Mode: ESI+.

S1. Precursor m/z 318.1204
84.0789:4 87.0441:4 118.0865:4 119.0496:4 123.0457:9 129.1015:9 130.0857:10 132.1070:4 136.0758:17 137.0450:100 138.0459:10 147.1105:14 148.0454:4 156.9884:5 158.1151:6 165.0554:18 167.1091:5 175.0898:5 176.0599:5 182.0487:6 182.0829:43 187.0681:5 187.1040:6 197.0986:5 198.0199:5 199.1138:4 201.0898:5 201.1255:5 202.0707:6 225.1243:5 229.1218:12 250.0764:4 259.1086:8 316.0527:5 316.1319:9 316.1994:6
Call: By mass alone: 137.0450 C5H5N4O+, 130.0857 C6H12NO2+, 129.1015 C6H13N2O+. Tentative formulas, best first: C14H16N5O4+ (score 0.08, explains 50%). RT = 0.5 min

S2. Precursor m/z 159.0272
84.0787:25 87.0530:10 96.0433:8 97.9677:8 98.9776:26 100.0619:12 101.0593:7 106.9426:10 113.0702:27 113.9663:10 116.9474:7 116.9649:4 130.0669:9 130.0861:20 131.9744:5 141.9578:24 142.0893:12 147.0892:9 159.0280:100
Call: Not annotated. RT = 0.5 min

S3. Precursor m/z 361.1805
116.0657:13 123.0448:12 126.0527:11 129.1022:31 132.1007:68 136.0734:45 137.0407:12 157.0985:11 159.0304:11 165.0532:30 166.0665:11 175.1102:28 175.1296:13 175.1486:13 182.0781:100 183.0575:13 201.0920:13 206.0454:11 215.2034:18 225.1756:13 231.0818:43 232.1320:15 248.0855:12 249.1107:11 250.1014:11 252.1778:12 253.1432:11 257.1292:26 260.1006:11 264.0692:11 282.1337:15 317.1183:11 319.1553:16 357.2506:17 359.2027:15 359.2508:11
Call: By mass alone: 129.1022 C6H13N2O+. RT = 0.5 min

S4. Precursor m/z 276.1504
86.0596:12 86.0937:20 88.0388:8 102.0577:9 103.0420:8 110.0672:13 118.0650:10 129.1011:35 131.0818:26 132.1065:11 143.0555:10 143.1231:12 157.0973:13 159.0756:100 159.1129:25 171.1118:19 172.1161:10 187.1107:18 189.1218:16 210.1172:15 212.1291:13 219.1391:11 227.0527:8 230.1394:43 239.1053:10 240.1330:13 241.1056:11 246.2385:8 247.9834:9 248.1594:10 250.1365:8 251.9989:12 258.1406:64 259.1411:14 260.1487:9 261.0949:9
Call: By mass alone: 118.0650 C8H8N+. RT = 0.8 min

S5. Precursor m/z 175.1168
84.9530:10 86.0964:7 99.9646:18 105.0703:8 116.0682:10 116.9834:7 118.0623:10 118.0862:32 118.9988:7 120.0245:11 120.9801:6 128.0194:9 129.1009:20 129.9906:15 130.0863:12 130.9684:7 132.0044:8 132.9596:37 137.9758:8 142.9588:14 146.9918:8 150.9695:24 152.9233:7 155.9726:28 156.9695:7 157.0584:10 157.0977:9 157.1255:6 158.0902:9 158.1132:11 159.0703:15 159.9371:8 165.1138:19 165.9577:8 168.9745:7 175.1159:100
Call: Precursor loses NH3 to 158.0902. RT = 0.8 min

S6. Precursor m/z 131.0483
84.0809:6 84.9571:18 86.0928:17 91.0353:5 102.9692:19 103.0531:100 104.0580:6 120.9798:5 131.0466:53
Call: Precursor loses CO to 103.0531. By mass alone: 84.0809 C5H10N+. RT = 1.1 min

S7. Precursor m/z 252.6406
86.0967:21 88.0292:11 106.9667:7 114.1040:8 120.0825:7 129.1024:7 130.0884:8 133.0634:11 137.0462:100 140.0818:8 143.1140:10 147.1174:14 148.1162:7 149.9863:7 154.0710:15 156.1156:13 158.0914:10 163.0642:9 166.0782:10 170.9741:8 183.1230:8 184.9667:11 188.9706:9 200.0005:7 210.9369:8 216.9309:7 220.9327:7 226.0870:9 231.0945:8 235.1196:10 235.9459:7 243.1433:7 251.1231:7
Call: No annotation. RT = 1.4 min

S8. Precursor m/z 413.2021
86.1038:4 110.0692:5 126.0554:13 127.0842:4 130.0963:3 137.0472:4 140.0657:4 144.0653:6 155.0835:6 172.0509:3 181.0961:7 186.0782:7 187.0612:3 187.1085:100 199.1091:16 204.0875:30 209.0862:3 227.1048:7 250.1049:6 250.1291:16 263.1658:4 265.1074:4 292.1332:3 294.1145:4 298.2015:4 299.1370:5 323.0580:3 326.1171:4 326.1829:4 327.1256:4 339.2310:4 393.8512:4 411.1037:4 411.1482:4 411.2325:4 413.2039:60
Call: Tentative composition C18H29N4O7+. A better scan would help confirm this. RT = 1.5 min

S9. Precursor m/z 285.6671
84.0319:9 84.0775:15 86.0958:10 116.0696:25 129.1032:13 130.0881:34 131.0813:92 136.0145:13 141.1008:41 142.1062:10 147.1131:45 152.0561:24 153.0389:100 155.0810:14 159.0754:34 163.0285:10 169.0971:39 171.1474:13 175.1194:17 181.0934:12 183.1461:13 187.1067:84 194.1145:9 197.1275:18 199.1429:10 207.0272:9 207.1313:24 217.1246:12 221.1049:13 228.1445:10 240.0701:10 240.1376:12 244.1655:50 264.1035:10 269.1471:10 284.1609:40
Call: No confident match or formula. RT = 1.6 min

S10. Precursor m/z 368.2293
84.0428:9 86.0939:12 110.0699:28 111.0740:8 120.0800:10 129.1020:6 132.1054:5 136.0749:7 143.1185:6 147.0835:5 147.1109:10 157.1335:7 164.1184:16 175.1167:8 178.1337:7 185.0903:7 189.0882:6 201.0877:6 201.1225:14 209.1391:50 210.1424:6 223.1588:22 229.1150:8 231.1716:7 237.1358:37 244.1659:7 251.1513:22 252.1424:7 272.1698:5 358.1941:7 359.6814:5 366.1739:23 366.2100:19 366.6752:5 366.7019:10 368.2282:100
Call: Tentative composition C17H30N5O4+. RT = 1.9 min.
Peaks: 120.0800: C8H10N+; 129.1020: C6H13N2O+; 136.0749: C8H10NO+; 157.1335: C8H17N2O+; 164.1184: C9H14N3+; 178.1337: C10H16N3+; 185.0903: C6H11N5O2+•; 189.0882: C10H11N3O+•; 201.1225: C9H17N2O3+; 209.1391: C10H17N4O+; 231.1716: C14H21N3+•; 237.1358: C13H19NO3+•; 251.1513: C14H21NO3+•; 272.1698: C11H22N5O3+ (loss of C6H8O); 368.2282: C17H30N5O4+ precursor
Ranked candidates for C17H29N5O4 [M+H]+: CC(C)CC(NC(=O)C(Cc1cnc[nH]1)NC(=O)C(N)C(C)C)C(=O)O 0.15; CC(C)CC(N)C(=O)NC(Cc1cnc[nH]1)C(=O)NC(C(=O)O)C(C)C 0.06; CC(C)CC(NC(=O)C(NC(=O)C(N)Cc1cnc[nH]1)C(C)C)C(=O)O 0.05; CCCC(NC(=O)C(N)Cc1cnc[nH]1)C(=O)NC(CC(C)C)C(=O)O (in silico) 0.03; something else 0.71

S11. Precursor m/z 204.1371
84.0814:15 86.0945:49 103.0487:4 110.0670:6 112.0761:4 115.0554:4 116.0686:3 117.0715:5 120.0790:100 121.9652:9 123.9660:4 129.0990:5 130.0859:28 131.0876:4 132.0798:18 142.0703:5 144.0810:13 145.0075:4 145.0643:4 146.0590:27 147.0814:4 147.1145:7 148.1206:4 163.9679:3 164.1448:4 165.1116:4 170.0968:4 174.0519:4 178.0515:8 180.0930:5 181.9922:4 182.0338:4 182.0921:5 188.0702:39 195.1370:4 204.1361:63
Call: By mass alone: 132.0798 C9H10N+. RT = 2.0 min

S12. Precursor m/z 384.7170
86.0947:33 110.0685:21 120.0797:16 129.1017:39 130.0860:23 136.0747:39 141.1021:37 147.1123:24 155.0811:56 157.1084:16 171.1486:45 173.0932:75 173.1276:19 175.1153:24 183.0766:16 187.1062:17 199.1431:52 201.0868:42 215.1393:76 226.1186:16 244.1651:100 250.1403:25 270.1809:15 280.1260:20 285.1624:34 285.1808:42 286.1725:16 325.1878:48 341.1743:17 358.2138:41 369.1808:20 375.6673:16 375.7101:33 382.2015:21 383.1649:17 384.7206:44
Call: By mass alone: 173.1276 C8H17N2O2+, 171.1486 C9H19N2O+, 155.0811 C7H11N2O2+, 147.1123 C6H15N2O2+, 141.1021 C7H13N2O+, 130.0860 C6H12NO2+, 129.1017 C6H13N2O+. RT = 2.1 min

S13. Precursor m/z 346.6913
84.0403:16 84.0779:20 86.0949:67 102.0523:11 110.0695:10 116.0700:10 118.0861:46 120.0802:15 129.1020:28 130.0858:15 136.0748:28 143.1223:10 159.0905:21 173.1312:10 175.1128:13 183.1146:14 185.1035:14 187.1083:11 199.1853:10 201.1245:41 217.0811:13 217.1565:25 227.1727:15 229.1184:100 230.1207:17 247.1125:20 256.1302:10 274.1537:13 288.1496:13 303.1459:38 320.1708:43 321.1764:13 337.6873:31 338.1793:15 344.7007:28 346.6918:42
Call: By mass alone: 136.0748 C8H10NO+, 130.0858 C6H12NO2+, 129.1020 C6H13N2O+, 120.0802 C8H10N+, 118.0861 C5H12NO2+, 116.0700 C5H10NO2+. Commonly read as 136.0748 (tyrosine immonium), 120.0802 (phenylalanine immonium), though other structures fit. RT = 2.2 min

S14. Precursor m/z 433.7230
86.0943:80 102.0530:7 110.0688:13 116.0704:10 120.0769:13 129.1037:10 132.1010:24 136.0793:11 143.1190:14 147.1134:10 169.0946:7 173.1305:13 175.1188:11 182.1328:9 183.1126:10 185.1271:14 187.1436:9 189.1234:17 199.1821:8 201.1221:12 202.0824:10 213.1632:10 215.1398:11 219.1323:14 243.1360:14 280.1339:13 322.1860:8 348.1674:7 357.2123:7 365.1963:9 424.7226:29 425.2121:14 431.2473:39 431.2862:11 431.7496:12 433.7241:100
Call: By mass alone: 132.1010 C6H14NO2+, 116.0704 C5H10NO2+. RT = 2.3 min

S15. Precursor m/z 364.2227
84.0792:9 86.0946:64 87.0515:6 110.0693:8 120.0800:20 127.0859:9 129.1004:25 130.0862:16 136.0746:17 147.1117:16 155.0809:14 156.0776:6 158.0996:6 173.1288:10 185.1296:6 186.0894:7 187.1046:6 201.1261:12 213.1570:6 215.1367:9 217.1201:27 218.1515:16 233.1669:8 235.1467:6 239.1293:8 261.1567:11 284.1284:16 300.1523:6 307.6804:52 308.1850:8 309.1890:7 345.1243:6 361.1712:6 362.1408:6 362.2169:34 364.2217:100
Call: Tentative composition C19H30N3O4+. RT = 2.3 min

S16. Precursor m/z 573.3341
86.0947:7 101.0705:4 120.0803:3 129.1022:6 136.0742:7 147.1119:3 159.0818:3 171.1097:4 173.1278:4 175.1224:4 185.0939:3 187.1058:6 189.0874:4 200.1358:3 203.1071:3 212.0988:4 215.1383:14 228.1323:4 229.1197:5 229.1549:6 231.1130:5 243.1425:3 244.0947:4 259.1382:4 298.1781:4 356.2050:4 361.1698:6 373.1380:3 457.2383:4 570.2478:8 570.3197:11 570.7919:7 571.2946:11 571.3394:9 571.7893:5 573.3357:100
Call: By mass alone: 173.1278 C8H17N2O2+, 147.1119 C6H15N2O2+, 129.1022 C6H13N2O+, 120.0803 C8H10N+, 101.0705 C4H9N2O+. Commonly read as 120.0803 (phenylalanine immonium), though other structures fit. RT = 2.3 min

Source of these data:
Source: Mus musculus
Instrument: maXis
Preparation in this study: Extracts of mouse samples analysed by LC-MS on a maXis qTOF; extraction solvent blanks included.
Dataset: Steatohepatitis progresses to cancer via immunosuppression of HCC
